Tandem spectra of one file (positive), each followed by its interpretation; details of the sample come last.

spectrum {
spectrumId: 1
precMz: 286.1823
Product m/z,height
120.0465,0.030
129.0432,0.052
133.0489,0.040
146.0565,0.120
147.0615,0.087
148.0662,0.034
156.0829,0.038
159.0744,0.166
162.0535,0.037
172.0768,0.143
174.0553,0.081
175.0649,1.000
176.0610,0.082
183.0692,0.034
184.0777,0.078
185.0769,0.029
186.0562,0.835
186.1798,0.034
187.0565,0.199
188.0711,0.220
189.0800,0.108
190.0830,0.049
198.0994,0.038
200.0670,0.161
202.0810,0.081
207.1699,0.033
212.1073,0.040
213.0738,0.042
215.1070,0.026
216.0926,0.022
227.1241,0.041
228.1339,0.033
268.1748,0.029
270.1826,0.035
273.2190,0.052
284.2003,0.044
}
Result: Reads as calcium adduct ion (CaC15H29NNa+). Confidence 0.79. Retention 7.0 min.

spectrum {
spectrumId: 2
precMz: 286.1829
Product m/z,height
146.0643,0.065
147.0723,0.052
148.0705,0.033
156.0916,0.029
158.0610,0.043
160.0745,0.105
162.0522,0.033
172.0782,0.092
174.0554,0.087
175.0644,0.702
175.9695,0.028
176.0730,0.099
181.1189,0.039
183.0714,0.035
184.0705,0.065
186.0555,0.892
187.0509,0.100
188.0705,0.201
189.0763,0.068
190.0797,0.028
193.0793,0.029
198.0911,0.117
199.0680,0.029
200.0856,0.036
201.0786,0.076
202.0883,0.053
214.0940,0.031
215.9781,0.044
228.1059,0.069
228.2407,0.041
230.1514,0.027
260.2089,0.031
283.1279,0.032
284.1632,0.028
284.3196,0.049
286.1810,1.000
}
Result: Ion formula probably C18H24NO2+. Confidence 0.79. Retention 7.0 min.
Peak formulas, by exact mass: 286.1810 = precursor | 202.0883 = C12H12NO2+ loss of C6H12 | 198.0911 = C13H12NO+ loss of C5H12O | 188.0705 = C11H10NO2+ loss of C7H14 | 186.0555 = C11H8NO2+ | 174.0554 = C10H8NO2+ | 160.0745 = C10H10NO+ | 158.0610 = C10H8NO+
Ranked candidates for C18H23NO2 [M+H]+: 1-hydroxy-2-(non-1-en-1-yl)quinolin-4-one, CCCCCCCC=Cc1cc(=O)c2ccccc2n1O 7% | 1-hydroxy-2-[(E)-non-2-enyl]quinolin-4-one, CCCCCCC=CCc1cc(=O)c2ccccc2n1O 4% | none of these 89%

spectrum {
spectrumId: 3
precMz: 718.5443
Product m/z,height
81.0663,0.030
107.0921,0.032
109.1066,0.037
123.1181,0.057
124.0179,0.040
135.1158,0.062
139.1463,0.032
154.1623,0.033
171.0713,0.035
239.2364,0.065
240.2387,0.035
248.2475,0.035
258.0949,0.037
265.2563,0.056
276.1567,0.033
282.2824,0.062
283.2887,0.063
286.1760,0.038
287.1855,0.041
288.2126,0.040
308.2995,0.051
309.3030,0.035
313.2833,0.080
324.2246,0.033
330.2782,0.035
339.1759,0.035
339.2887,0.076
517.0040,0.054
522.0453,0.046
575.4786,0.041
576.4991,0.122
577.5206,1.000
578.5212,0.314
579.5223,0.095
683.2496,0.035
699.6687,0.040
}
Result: Probably PE 34:1, C39H76NO8P, as [M+H]+. Confidence 0.75. Retention 7.0 min.
Peak formulas, by exact mass: 577.5206 = C37H69O4+ | 576.4991 = C36H66NO4+ | 575.4786 = C33H68O5P+ | 339.2887 = C21H39O3+ | 287.1855 = C15H27O5+ | 282.2824 = C18H36NO+ | 239.2364 = C16H31O+ | 135.1158 = C10H15+ | 123.1181 = C9H15+

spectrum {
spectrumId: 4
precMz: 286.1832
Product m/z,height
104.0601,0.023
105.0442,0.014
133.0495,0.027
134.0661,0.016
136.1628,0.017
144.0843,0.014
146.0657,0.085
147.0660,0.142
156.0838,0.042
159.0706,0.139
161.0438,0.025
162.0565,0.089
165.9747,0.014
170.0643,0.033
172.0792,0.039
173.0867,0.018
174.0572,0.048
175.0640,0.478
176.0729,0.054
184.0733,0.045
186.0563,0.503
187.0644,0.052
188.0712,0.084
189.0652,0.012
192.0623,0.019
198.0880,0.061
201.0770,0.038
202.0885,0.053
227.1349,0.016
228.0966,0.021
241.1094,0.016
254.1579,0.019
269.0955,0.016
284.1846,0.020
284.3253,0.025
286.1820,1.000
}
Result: Reads as calcium adduct ion (CaC17H28N+). Confidence 0.58. Retention 7.1 min.

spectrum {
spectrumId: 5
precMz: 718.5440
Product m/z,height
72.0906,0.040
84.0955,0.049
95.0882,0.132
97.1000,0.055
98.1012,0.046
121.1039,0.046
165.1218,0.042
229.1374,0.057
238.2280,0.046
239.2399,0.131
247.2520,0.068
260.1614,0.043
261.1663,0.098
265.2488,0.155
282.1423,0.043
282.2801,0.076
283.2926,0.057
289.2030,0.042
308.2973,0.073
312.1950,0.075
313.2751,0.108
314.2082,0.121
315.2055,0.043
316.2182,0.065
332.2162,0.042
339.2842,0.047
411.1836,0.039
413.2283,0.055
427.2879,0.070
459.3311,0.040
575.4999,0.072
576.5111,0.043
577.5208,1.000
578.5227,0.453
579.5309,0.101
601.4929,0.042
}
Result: C39H77NO8P+; most likely C39H76NO8P as [M+H]+. No structure assigned. Likely class: Glycerophospholipids. Confidence 0.93. Retention 7.2 min.
Peak formulas, by exact mass: 601.4929 = C35H70O5P+ | 577.5208 = C37H69O4+ | 576.5111 = C33H71NO4P+ | 413.2283 = C18H38O8P+ | 315.2055 = C17H32O3P+ | 313.2751 = C19H37O3+ | 308.2973 = C20H38NO+ | 289.2030 = C15H29O5+ | 282.2801 = C18H36NO+ | 261.1663 = C20H21+ | 97.1000 = C7H13+

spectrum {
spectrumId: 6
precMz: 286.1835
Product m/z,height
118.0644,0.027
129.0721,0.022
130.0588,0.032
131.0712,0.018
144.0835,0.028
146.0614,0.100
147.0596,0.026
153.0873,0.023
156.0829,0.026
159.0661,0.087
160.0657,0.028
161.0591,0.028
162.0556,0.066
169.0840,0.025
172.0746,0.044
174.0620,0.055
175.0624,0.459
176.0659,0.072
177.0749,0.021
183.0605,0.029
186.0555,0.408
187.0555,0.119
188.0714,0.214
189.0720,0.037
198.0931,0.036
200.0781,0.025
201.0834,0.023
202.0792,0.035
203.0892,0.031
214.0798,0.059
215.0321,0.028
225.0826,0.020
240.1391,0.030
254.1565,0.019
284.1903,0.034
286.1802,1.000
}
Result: Reads as calcium adduct ion (CaC15H29NNa+). Confidence 0.79. Retention 7.2 min.

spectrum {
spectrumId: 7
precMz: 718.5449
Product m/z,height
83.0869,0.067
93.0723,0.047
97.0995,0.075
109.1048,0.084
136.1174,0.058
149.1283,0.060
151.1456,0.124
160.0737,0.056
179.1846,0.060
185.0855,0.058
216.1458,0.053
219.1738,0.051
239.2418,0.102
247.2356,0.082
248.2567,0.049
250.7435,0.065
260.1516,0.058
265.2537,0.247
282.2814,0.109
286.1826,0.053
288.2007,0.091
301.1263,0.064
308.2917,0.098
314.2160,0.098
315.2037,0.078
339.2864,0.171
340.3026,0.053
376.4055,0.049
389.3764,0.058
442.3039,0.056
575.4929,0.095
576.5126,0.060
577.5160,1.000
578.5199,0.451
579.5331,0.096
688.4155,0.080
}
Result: Ion formula probably C39H77NO8P+. Likely class: Glycerophospholipids. Confidence 0.89. Retention 7.2 min.
Peak formulas, by exact mass: 577.5160 = C37H69O4+ | 576.5126 = C33H71NO4P+ | 389.3764 = C27H49O+ | 340.3026 = C24H38N+ | 339.2864 = C21H39O3+ | 308.2917 = C20H38NO+ | 286.1826 = C18H24NO2+ | 282.2814 = C18H36NO+ | 265.2537 = C18H33O+ | 260.1516 = C12H22NO5+ | 219.1738 = C15H23O+ | 97.0995 = C7H13+ | 83.0869 = C6H11+

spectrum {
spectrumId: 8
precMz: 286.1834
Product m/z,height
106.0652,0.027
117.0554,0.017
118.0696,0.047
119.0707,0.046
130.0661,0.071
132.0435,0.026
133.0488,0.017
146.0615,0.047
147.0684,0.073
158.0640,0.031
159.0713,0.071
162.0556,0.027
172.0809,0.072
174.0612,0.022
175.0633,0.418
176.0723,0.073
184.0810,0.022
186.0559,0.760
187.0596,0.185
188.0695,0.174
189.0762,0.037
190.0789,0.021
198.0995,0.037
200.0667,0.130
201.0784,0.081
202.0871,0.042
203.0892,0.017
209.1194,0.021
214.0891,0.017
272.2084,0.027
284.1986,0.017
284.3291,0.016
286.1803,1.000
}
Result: Reads as calcium adduct ion (CaC15H29NNa+). Confidence 0.79. Retention 7.2 min.

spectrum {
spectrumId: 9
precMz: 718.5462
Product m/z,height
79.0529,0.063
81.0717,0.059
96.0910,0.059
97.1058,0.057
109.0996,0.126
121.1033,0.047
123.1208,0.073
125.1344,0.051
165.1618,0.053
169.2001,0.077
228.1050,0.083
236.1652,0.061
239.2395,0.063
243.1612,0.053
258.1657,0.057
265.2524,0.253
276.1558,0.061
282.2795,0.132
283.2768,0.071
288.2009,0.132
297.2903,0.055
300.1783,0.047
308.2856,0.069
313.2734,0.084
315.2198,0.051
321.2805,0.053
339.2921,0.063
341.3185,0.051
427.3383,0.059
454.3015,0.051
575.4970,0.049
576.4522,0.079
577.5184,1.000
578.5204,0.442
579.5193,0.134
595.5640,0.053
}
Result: Ion formula probably C39H77NO8P+. Likely class: Glycerophospholipids. This scan alone may not settle the call. Confidence 0.90. Retention 7.2 min.
Peak formulas, by exact mass: 577.5184 = C37H69O4+ | 341.3185 = C25H41+ | 321.2805 = C21H37O2+ | 313.2734 = C19H37O3+ | 300.1783 = C15H26NO5+ | 282.2795 = C18H36NO+ | 265.2524 = C18H33O+ | 239.2395 = C16H31O+ | 236.1652 = C14H22NO2+ | 165.1618 = C12H21+ | 109.0996 = C8H13+ | 81.0717 = C6H9+ | 79.0529 = C6H7+

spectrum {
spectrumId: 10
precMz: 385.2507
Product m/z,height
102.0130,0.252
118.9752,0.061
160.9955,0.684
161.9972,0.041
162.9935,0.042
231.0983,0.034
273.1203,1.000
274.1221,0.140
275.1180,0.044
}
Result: C19H37N4S2+; most likely C19H36N4S2 as [M+H]+. No structure assigned. Confidence 0.71. Retention 7.2 min.
Peak formulas, by exact mass: 273.1203 = C11H21N4S2+
Ranked candidates for C19H36N4S2 [M+H]+: 6-(dioctylamino)-1H-1,3,5-triazine-2,4-dithione, CCCCCCCCN(CCCCCCCC)c1nc(=S)[nH]c(=S)[nH]1 10% | 6-[bis(2-ethylhexyl)amino]-1H-1,3,5-triazine-2,4-dithione, CCCCC(CC)CN(CC(CC)CCCC)c1nc(=S)[nH]c(=S)[nH]1 6% | none of these 84%

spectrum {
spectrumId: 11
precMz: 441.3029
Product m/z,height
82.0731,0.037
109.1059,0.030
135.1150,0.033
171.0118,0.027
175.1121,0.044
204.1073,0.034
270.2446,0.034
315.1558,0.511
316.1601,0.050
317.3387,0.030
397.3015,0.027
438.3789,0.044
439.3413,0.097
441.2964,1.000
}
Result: [M+Na]+ of C26H42O4; a weak lead is Diisononyl phthalate, CC(C)CCCCCCOC(=O)c1ccccc1C(=O)OCCCCCCC(C)C or something close to it. Likely class: Benzene and substituted derivatives. This scan alone may not settle the call. Confidence 0.60. Retention 7.2 min.
Peak formulas, by exact mass: 441.2964 = precursor | 315.1558 = C17H24NaO4+ | 175.1121 = C12H15O+
Ranked candidates for C26H42O4 [M+Na]+: Diisononyl phthalate, CC(C)CCCCCCOC(=O)c1ccccc1C(=O)OCCCCCCC(C)C 37% | Bis(3,5,5-trimethylhexyl) phthalate, CC(CCOC(=O)c1ccccc1C(=O)OCCC(C)CC(C)(C)C)CC(C)(C)C 9% | bis(2,4-dimethylheptyl) benzene-1,2-dicarboxylate, CCCC(C)CC(C)COC(=O)c1ccccc1C(=O)OCC(C)CC(C)CCC 6% | Dinonyl phthalate, CCCCCCCCCOC(=O)c1ccccc1C(=O)OCCCCCCCCC 4% | Di(2,6-dimethyl-4-heptyl) phthalate, CC(C)CC(CC(C)C)OC(=O)c1ccccc1C(=O)OC(CC(C)C)CC(C)C 3% | none of these 41%

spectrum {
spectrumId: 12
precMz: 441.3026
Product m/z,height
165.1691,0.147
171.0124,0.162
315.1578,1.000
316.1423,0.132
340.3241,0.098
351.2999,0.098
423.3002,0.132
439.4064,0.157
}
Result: [M+Na]+ of C26H42O4; a weak lead is Diisononyl phthalate, CC(C)CCCCCCOC(=O)c1ccccc1C(=O)OCCCCCCC(C)C or something close to it. Likely class: Benzene and substituted derivatives. This scan alone may not settle the call. Confidence 0.67. Retention 7.3 min.
Peak formulas, by exact mass: 315.1578 = C17H24NaO4+
Ranked candidates for C26H42O4 [M+Na]+: Diisononyl phthalate, CC(C)CCCCCCOC(=O)c1ccccc1C(=O)OCCCCCCC(C)C 42% | Bis(3,5,5-trimethylhexyl) phthalate, CC(CCOC(=O)c1ccccc1C(=O)OCCC(C)CC(C)(C)C)CC(C)(C)C 10% | bis(2,4-dimethylheptyl) benzene-1,2-dicarboxylate, CCCC(C)CC(C)COC(=O)c1ccccc1C(=O)OCC(C)CC(C)CCC 6% | Dinonyl phthalate, CCCCCCCCCOC(=O)c1ccccc1C(=O)OCCCCCCCCC 4% | Di(2,6-dimethyl-4-heptyl) phthalate, CC(C)CC(CC(C)C)OC(=O)c1ccccc1C(=O)OC(CC(C)C)CC(C)C 3% | none of these 35%

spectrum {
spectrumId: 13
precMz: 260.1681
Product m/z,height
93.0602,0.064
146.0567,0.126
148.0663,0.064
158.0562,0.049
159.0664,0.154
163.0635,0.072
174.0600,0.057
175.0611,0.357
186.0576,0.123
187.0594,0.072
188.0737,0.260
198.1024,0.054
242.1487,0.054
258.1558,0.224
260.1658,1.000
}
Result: Reads as calcium adduct ion (CaC15H26N+). Confidence 0.58. Retention 7.3 min.

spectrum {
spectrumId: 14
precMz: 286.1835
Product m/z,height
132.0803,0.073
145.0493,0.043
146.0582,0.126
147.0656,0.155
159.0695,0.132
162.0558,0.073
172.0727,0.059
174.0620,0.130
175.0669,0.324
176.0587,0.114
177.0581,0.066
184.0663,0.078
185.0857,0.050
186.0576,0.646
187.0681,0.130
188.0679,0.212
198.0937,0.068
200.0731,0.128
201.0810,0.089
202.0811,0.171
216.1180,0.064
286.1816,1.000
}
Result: Reads as calcium adduct ion (CaC15H29NNa+). Confidence 0.79. Retention 7.3 min.

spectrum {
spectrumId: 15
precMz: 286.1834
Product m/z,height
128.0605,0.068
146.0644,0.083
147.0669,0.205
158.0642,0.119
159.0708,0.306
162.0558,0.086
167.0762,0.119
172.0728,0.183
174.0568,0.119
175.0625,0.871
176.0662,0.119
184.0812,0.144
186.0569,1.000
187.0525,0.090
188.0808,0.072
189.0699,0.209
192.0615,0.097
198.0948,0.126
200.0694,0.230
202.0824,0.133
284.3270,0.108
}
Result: Reads as calcium adduct ion (CaC17H28N+). Confidence 0.58. Retention 7.4 min.

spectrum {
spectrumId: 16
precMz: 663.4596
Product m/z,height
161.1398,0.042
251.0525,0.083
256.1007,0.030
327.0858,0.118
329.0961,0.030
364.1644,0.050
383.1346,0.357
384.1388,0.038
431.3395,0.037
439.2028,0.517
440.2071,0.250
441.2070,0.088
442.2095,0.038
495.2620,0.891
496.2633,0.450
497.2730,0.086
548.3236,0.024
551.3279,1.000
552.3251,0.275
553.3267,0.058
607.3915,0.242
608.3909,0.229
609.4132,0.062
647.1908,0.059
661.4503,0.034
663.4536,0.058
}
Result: Likely Tris(2,4-di-tert-butylphenyl)phosphate, CC(C)(C)c1ccc(OP(=O)(Oc2ccc(C(C)(C)C)cc2C(C)(C)C)Oc2ccc(C(C)(C)C)cc2C(C)(C)C)c(C(C)(C)C)c1 (C42H63O4P, [M+H]+). Likely class: Organic phosphoric acids and derivatives. Confidence 0.83. Retention 7.4 min.
Peak formulas, by exact mass: 609.4132 = C38H58O4P+ loss of C4H6 | 607.3915 = C38H56O4P+ loss of C4H8 | 551.3279 = C34H48O4P+ | 495.2620 = C30H40O4P+ | 439.2028 = C26H32O4P+
Ranked candidates for C42H63O4P [M+H]+: Tris(2,4-di-tert-butylphenyl)phosphate, CC(C)(C)c1ccc(OP(=O)(Oc2ccc(C(C)(C)C)cc2C(C)(C)C)Oc2ccc(C(C)(C)C)cc2C(C)(C)C)c(C(C)(C)C)c1 83% | none of these 17%

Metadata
Source: Pseudomonas aeruginosa
MS platform: microTOF LC
Study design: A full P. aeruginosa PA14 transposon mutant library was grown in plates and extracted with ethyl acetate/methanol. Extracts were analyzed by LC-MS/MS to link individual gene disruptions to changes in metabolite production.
Strain: PA14
Genotype: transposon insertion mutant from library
Extract: ethyl acetate/methanol
Project: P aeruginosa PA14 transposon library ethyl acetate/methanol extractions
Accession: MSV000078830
